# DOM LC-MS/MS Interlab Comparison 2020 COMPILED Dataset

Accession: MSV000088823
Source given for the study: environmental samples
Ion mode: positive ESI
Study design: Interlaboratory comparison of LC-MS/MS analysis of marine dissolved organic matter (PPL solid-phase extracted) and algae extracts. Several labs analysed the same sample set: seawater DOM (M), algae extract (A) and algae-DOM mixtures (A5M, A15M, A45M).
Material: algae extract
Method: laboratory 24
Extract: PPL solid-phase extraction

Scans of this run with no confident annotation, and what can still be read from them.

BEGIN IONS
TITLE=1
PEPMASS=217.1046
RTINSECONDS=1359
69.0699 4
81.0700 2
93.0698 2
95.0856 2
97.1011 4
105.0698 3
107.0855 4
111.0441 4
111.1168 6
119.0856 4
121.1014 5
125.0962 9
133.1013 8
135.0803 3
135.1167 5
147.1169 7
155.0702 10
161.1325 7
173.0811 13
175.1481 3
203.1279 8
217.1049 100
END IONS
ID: Low-mass fragments fit 173.0811 C8H13O4+, 133.1013 C10H13+, 119.0856 C9H11+, 107.0855 C8H11+, 105.0698 C8H9+, 93.0698 C7H9+, 81.0700 C6H9+.

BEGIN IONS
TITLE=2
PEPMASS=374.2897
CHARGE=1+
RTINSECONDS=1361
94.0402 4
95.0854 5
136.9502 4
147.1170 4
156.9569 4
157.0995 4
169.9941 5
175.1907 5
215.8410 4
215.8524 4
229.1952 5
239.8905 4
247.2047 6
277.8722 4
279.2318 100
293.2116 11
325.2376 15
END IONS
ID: Best ion formula, uncertain: C20H40NO5+. Estimated probability 0.51.
Assigned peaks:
325.2376: C19H33O4+ loss of CH7NO
293.2116: C18H29O3+ loss of C2H11NO2
279.2318: C18H31O2+ loss of C2H9NO3
229.1952: C17H25+ loss of C3H15NO5
147.1170: C11H15+
95.0854: C7H11+

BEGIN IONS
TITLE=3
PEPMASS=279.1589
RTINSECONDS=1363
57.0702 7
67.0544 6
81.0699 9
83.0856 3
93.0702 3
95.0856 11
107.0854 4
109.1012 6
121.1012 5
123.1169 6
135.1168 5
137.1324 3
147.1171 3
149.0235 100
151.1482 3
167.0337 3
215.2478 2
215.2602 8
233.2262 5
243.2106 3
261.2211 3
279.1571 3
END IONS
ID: Likely formula C16H22O4 ([M+H]+, ion C16H23O4+). Estimated probability 0.93.
Assigned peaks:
279.1571: C16H23O4+ precursor
149.0235: C8H5O3+ loss of C8H18O
135.1168: C10H15+ loss of C6H8O4
123.1169: C9H15+ loss of C7H8O4
109.1012: C8H13+ loss of C8H10O4
107.0854: C8H11+ loss of C8H12O4
95.0856: C7H11+ loss of C9H12O4
81.0699: C6H9+ loss of C10H14O4
67.0544: C5H7+
57.0702: C4H9+
Ranked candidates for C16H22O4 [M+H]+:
0.30 Dibutyl phthalate, CCCCOC(=O)c1ccccc1C(=O)OCCCC
0.08 Diisobutyl phthalate, CC(C)COC(=O)c1ccccc1C(=O)OCC(C)C
0.62 none of these

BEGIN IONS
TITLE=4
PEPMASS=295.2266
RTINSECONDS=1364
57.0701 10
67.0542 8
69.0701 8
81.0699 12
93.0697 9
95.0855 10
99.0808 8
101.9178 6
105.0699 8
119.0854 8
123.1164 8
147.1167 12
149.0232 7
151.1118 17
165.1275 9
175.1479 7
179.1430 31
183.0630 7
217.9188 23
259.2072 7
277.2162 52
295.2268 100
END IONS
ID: Likely formula C18H30O3 ([M+H]+, ion C18H31O3+). Estimated probability 0.85.
Assigned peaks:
295.2268: C18H31O3+ precursor
277.2162: C18H29O2+ loss of H2O
179.1430: C12H19O+ loss of C6H12O2
175.1479: C13H19+ loss of C5H12O3
165.1275: C11H17O+ loss of C7H14O2
151.1118: C10H15O+ loss of C8H16O2
147.1167: C11H15+ loss of C7H16O3
123.1164: C9H15+ loss of C9H16O3
119.0854: C9H11+ loss of C9H20O3
105.0699: C8H9+ loss of C10H22O3
99.0808: C6H11O+ loss of C12H20O2
95.0855: C7H11+
93.0697: C7H9+
81.0699: C6H9+
69.0701: C5H9+
67.0542: C5H7+
57.0701: C4H9+

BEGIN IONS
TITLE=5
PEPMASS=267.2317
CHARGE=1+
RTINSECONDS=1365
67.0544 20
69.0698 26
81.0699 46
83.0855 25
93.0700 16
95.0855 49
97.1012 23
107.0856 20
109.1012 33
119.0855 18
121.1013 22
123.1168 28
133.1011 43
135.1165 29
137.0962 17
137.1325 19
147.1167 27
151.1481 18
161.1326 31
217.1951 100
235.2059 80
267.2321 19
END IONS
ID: A weak lead: FA 16:1;O methyl ester, C17H32O3, [M+H-H2O]+. Estimated probability 0.55.
Assigned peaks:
267.2321: C17H31O2+ precursor
235.2059: C16H27O+ loss of CH4O
217.1951: C16H25+ loss of CH6O2
151.1481: C11H19+ loss of C6H12O2
137.1325: C10H17+ loss of C7H14O2
137.0962: C9H13O+ loss of C8H18O
135.1165: C10H15+ loss of C7H16O2
133.1011: C10H13+ loss of C7H18O2
123.1168: C9H15+ loss of C8H16O2
119.0855: C9H11+ loss of C8H20O2
109.1012: C8H13+ loss of C9H18O2
107.0856: C8H11+ loss of C9H20O2
97.1012: C7H13+ loss of C10H18O2
95.0855: C7H11+ loss of C10H20O2
93.0700: C7H9+ loss of C10H22O2
83.0855: C6H11+ loss of C11H20O2
81.0699: C6H9+ loss of C11H22O2
69.0698: C5H9+ loss of C12H22O2
67.0544: C5H7+

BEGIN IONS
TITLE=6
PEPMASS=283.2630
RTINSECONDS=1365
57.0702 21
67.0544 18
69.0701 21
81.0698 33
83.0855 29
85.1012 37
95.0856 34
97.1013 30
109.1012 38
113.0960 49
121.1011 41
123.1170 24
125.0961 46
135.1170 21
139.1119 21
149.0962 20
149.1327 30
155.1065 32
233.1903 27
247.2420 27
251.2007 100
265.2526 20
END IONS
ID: Likely formula C18H34O2 ([M+H]+, ion C18H35O2+). Estimated probability 0.83.
Assigned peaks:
265.2526: C18H33O+ loss of H2O
247.2420: C18H31+ loss of 2 H2O
155.1065: C9H15O2+ loss of C9H20
149.1327: C11H17+ loss of C7H18O2
139.1119: C9H15O+ loss of C9H20O
135.1170: C10H15+ loss of C8H20O2
125.0961: C8H13O+ loss of C10H22O
123.1170: C9H15+ loss of C9H20O2
113.0960: C7H13O+ loss of C11H22O
109.1012: C8H13+ loss of C10H22O2
97.1013: C7H13+ loss of C11H22O2
95.0856: C7H11+ loss of C11H24O2
85.1012: C6H13+ loss of C12H22O2
83.0855: C6H11+
81.0698: C6H9+
69.0701: C5H9+
67.0544: C5H7+
57.0702: C4H9+

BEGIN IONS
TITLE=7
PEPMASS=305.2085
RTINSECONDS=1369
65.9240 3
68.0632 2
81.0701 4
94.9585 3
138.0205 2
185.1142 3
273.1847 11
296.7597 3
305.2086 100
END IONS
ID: The ion is C17H30NaO3+. This ion alone may not settle the call.

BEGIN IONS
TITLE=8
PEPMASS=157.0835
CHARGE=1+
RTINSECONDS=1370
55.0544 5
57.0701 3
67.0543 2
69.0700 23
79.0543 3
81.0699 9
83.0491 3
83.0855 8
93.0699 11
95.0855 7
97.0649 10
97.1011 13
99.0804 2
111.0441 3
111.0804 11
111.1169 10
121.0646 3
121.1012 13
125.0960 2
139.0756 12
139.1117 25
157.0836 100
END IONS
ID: Likely formula C6H14O3 ([M+Na]+, ion C6H14NaO3+).

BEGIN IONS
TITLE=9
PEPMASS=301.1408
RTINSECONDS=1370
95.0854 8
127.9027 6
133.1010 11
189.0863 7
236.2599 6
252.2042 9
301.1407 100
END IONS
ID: The ion is C16H22NaO4+. This ion alone may not settle the call.

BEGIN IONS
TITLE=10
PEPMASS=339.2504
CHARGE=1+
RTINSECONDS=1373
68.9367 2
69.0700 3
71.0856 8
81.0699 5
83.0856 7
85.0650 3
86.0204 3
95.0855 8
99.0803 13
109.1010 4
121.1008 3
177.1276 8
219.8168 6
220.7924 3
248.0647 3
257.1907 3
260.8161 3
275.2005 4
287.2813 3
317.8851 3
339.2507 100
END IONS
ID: Low-mass fragments fit 109.1010 C8H13+, 99.0803 C6H11O+, 95.0855 C7H11+, 85.0650 C5H9O+, 83.0856 C6H11+, 81.0699 C6H9+, 71.0856 C5H11+, 69.0700 C5H9+.

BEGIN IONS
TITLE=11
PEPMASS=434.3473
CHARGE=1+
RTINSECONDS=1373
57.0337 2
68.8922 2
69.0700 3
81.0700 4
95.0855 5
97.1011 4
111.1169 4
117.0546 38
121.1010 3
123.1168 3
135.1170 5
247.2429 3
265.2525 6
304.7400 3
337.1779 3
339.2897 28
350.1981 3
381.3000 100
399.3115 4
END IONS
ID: Best ion formula, uncertain: C23H48NO6+.
Assigned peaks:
399.3115: C23H43O5+ loss of H2O + NH3
381.3000: C23H41O4+ loss of 2 H2O + NH3
339.2897: C21H39O3+ loss of C2H9NO3
135.1170: C10H15+
117.0546: C5H9O3+
95.0855: C7H11+
81.0700: C6H9+

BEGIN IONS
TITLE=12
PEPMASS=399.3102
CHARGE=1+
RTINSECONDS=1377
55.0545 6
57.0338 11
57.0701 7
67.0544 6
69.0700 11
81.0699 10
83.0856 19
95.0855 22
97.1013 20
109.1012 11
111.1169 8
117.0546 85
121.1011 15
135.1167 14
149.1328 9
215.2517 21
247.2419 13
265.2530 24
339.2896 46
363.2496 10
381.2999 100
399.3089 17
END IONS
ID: Best ion formula, uncertain: C23H43O5+.
Assigned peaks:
399.3089: C23H43O5+ precursor
381.2999: C23H41O4+ loss of H2O
339.2896: C21H39O3+ loss of C2H4O2
265.2530: C18H33O+ loss of C5H10O4
247.2419: C18H31+ loss of C5H12O5
149.1328: C11H17+
135.1167: C10H15+
117.0546: C5H9O3+
111.1169: C8H15+
109.1012: C8H13+
97.1013: C7H13+
95.0855: C7H11+
83.0856: C6H11+
81.0699: C6H9+
69.0700: C5H9+
67.0544: C5H7+
57.0701: C4H9+
57.0338: C3H5O+
55.0545: C4H7+

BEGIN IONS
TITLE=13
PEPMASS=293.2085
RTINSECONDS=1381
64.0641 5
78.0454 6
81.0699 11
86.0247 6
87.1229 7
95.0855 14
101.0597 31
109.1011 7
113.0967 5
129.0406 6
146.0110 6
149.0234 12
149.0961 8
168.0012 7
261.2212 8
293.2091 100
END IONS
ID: Likely formula C16H30O3 ([M+Na]+, ion C16H30NaO3+). This ion alone may not settle the call. Estimated probability 0.90.
Assigned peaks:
293.2091: C16H30NaO3+ precursor
149.0961: C10H13O+ loss of C6H17NaO2
113.0967: C7H13O+ loss of C9H17NaO2
109.1011: C8H13+ loss of C8H17NaO3
101.0597: C5H9O2+ loss of C11H21NaO
95.0855: C7H11+ loss of C9H19NaO3
81.0699: C6H9+

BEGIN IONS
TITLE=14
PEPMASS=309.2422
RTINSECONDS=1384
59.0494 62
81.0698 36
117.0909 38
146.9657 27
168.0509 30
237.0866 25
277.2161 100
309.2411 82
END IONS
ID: Best ion formula, uncertain: C19H33O3+. Estimated probability 0.83.
Assigned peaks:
309.2411: C19H33O3+ precursor
277.2161: C18H29O2+ loss of CH4O
117.0909: C6H13O2+ loss of C13H20O
81.0698: C6H9+
59.0494: C3H7O+

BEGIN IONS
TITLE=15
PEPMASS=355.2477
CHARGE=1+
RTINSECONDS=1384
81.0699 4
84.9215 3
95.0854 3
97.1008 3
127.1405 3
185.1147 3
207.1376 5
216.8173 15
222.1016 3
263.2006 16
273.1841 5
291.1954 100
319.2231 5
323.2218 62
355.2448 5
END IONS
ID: Likely formula C20H34O5 ([M+H]+, ion C20H35O5+). Estimated probability 0.73.
Assigned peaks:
355.2448: C20H35O5+ precursor
323.2218: C19H31O4+ loss of CH4O
291.1954: C18H27O3+ loss of C2H8O2
273.1841: C18H25O2+ loss of C2H10O3
263.2006: C17H27O2+ loss of C3H8O3
207.1376: C13H19O2+ loss of C7H16O3
81.0699: C6H9+

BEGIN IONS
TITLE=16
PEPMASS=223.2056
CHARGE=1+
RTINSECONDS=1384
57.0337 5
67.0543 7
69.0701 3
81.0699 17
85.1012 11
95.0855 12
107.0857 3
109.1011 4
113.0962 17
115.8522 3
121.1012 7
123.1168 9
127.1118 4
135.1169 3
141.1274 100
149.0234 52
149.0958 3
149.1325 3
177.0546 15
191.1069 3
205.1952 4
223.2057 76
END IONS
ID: Likely formula C15H26O ([M+H]+, ion C15H27O+). Estimated probability 0.87.
Assigned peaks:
223.2057: C15H27O+ precursor
205.1952: C15H25+ loss of H2O
141.1274: C9H17O+ loss of C6H10
123.1168: C9H15+ loss of C6H12O
113.0962: C7H13O+ loss of C8H14
95.0855: C7H11+ loss of C8H16O
85.1012: C6H13+ loss of C9H14O
81.0699: C6H9+ loss of C9H18O
67.0543: C5H7+ loss of C10H20O
57.0337: C3H5O+ loss of C12H22
Ranked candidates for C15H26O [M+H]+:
0.07 CCCCCCC(=O)C=CC1CCCCC1 (in silico)
0.04 pentadeca-12,14-dien-7-one, C=CC=CCCCCC(=O)CCCCCC
0.89 none of these

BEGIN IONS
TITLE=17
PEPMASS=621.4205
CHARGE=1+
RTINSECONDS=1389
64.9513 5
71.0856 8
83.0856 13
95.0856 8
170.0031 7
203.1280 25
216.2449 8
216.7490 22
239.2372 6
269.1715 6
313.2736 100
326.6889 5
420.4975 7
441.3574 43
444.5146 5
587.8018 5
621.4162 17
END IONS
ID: Neutral losses: C6H12O6 to 441.3574. Tentative formulas, best first: C32H61O11+ (58% of fragment height). Top candidate: [M+H]+ of C32H60O11. If C32H61O11+: main product ions: 441.3574 C26H49O5+, 313.2736 C19H37O3+, 239.2372 C16H31O+, 203.1280 C10H19O4+, 95.0856 C7H11+, 83.0856 C6H11+, 71.0856 C5H11+.

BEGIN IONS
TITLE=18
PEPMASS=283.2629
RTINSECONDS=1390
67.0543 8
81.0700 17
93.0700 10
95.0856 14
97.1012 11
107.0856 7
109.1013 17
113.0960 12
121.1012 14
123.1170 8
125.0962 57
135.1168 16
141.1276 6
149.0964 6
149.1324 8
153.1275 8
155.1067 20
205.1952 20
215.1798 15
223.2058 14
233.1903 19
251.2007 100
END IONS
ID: Likely formula C18H34O2 ([M+H]+, ion C18H35O2+). Estimated probability 0.84.
Assigned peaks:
223.2058: C15H27O+ loss of C3H8O
205.1952: C15H25+ loss of C3H10O2
155.1067: C9H15O2+ loss of C9H20
153.1275: C10H17O+ loss of C8H18O
149.1324: C11H17+ loss of C7H18O2
141.1276: C9H17O+ loss of C9H18O
135.1168: C10H15+ loss of C8H20O2
125.0962: C8H13O+ loss of C10H22O
123.1170: C9H15+ loss of C9H20O2
113.0960: C7H13O+ loss of C11H22O
109.1013: C8H13+ loss of C10H22O2
107.0856: C8H11+ loss of C10H24O2
97.1012: C7H13+ loss of C11H22O2
95.0856: C7H11+ loss of C11H24O2
93.0700: C7H9+ loss of C11H26O2
81.0700: C6H9+
67.0543: C5H7+

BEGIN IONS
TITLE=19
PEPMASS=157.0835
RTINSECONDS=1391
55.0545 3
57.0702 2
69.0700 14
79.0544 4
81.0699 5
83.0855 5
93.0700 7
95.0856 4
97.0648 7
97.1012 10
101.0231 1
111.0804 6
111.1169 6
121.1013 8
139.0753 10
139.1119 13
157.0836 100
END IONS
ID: Likely formula C6H14O3 ([M+Na]+, ion C6H14NaO3+).

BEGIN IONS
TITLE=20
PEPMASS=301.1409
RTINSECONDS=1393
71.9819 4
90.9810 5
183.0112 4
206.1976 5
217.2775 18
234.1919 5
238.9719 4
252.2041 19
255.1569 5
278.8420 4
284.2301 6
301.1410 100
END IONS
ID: The ion is C16H22NaO4+. This ion alone may not settle the call.

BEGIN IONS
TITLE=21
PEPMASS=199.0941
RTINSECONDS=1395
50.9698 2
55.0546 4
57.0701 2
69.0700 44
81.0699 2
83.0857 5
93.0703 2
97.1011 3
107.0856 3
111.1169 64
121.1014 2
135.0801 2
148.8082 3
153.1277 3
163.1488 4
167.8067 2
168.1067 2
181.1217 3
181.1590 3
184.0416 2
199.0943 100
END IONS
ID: Best ion formula, uncertain: C8H16NaO4+. Estimated probability 0.68.
Assigned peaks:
199.0943: C8H16NaO4+ precursor
107.0856: C8H11+ loss of H5NaO4
97.1011: C7H13+ loss of CH3NaO4
83.0857: C6H11+ loss of C2H5NaO4
69.0700: C5H9+ loss of C3H7NaO4
55.0546: C4H7+ loss of C4H9NaO4

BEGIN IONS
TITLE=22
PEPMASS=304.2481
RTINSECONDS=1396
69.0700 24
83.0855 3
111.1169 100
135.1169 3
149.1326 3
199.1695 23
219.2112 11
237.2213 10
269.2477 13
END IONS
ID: [M+NH4]+ of C16H30O4; a weak lead is 2,2,4-Trimethyl-1,3-pentadienol diisobutyrate, CC(C)C(=O)OCC(C)(C)C(OC(=O)C(C)C)C(C)C or something close to it. Estimated probability 0.63.
Assigned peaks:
199.1695: C12H23O2+ loss of C4H11NO2
111.1169: C8H15+ loss of C8H19NO4
69.0700: C5H9+
Ranked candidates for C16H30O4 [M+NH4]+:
0.46 2,2,4-Trimethyl-1,3-pentadienol diisobutyrate, CC(C)C(=O)OCC(C)(C)C(OC(=O)C(C)C)C(C)C
0.10 (3-butanoyloxy-2,2,4-trimethylpentyl) butanoate, CCCC(=O)OCC(C)(C)C(OC(=O)CCC)C(C)C
0.04 2,4,4-trimethylpentane-1,3-diyl bis(2-methylpropanoate), CC(C)C(=O)OCC(C)C(OC(=O)C(C)C)C(C)(C)C
0.40 none of these
